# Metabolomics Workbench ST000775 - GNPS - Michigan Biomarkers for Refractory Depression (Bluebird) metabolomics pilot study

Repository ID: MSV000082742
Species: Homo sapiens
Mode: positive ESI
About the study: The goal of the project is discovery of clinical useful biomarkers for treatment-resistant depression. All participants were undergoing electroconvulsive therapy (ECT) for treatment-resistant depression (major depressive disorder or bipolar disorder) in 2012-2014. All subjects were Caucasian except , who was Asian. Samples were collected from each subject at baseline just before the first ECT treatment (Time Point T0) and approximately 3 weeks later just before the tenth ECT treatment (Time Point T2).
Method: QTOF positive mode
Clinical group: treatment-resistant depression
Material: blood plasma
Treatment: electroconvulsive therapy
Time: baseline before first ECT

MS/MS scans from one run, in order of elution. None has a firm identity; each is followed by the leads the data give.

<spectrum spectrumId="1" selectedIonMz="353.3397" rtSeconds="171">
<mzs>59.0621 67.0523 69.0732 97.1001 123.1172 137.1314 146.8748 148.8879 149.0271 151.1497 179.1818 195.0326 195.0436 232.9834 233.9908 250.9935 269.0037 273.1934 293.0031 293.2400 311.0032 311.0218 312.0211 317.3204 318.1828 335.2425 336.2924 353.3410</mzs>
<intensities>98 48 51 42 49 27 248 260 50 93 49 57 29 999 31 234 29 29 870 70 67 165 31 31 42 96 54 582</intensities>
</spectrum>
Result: Ion formula probably C23H45O2+. The call may need more than this one scan. Much of the strong signal is not assigned to this ion.

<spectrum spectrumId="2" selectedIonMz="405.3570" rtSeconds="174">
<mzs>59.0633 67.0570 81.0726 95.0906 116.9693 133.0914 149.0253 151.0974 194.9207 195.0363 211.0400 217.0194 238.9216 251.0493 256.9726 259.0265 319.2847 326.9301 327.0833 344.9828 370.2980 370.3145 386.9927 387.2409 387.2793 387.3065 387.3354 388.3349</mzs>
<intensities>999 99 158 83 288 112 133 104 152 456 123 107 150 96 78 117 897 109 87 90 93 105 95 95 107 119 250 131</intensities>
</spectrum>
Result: Precursor loses NH3 to 388.3349.

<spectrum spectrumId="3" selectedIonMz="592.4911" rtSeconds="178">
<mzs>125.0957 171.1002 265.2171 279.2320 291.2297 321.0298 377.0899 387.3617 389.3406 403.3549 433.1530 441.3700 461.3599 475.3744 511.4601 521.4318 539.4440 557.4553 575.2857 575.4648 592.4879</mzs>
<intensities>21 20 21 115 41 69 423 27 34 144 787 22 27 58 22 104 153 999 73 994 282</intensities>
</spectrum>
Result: C36H66NO5+; most likely C36H62O5 as [M+NH4]+. No structure assigned.
Assigned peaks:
- 575.4648 C36H63O5+
- 557.4553 C36H61O4+
- 539.4440 C36H59O3+
- 279.2320 C18H31O2+

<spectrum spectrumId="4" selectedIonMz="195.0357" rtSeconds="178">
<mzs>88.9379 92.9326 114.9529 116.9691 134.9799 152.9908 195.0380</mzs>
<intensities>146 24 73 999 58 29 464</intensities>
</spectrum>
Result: Likely inorganic or metal-containing ion.

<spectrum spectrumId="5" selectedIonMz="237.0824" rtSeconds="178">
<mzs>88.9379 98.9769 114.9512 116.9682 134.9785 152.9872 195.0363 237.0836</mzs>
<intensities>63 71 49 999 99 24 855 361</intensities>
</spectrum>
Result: Likely calcium adduct ion: CaC8H21O3S+.

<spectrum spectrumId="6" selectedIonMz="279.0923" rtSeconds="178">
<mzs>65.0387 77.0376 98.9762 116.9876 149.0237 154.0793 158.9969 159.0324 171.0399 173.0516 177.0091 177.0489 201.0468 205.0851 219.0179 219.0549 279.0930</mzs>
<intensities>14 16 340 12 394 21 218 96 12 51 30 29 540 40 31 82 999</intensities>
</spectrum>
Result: Triphenylphosphine oxide, O=P(c1ccccc1)(c1ccccc1)c1ccccc1 or a close isomer (C18H15OP, [M+H]+).

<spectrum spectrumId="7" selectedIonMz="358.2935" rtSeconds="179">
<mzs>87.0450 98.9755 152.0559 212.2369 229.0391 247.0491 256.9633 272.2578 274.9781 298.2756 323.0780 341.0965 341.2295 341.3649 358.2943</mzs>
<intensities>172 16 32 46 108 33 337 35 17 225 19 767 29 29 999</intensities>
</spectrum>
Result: Ion formula probably C20H40NO4+.

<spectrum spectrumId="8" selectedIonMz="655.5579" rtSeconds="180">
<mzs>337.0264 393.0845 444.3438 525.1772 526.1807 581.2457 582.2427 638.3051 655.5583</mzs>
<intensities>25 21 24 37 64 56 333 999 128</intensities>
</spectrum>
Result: Ion formula probably C38H75N2O6+. Another ion of the same compound would help confirm this. Much of the strong signal is not assigned to this ion.

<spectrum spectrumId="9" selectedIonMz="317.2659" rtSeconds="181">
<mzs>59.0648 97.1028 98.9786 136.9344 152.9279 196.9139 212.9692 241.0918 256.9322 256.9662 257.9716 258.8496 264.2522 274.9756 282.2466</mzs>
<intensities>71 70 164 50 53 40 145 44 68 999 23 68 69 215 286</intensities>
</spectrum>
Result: Ion formula probably C18H37O4+. A better scan would help confirm this. Much of the strong signal is not assigned to this ion.

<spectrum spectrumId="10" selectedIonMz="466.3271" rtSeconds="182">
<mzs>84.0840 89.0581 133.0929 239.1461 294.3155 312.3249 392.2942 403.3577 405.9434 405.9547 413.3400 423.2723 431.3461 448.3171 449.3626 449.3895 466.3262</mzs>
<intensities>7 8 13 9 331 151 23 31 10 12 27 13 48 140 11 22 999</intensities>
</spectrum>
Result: Tentative formulas, best first: C25H44N3O5+, score 0.11. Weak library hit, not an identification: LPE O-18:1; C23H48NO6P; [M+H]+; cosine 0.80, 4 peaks.

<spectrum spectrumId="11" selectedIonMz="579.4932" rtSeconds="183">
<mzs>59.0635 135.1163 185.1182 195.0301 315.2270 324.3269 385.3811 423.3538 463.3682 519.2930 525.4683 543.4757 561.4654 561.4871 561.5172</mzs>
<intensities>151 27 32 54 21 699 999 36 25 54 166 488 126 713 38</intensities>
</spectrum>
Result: Precursor loses H2O to 561.4871, 2 H2O to 543.4757, 3 H2O to 525.4683.

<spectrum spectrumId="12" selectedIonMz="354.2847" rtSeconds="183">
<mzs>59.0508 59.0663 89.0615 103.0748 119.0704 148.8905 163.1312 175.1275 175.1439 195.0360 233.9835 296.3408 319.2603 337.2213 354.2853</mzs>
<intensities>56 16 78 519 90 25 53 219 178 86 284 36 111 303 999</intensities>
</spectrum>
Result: Ion formula probably C17H40NO6+. A better scan would help confirm this.

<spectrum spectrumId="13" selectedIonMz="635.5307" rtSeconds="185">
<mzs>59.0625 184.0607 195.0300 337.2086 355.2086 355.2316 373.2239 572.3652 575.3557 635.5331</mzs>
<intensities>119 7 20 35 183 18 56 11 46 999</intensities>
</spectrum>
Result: Ion formula probably C38H71N2O5+. Another ion of the same compound would help confirm this.

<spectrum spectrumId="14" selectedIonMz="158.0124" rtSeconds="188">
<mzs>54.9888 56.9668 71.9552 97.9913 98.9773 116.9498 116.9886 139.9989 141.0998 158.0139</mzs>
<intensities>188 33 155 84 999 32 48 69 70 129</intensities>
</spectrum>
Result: Likely inorganic or metal-containing ion.

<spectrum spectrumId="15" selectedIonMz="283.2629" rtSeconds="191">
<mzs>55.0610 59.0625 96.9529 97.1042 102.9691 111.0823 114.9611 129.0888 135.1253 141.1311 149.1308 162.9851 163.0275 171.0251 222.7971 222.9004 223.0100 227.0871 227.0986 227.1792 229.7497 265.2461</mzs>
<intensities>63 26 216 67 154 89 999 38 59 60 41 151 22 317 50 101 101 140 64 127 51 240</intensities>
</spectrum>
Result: Ion formula probably C18H35O2+. Much of the strong signal is not assigned to this ion.
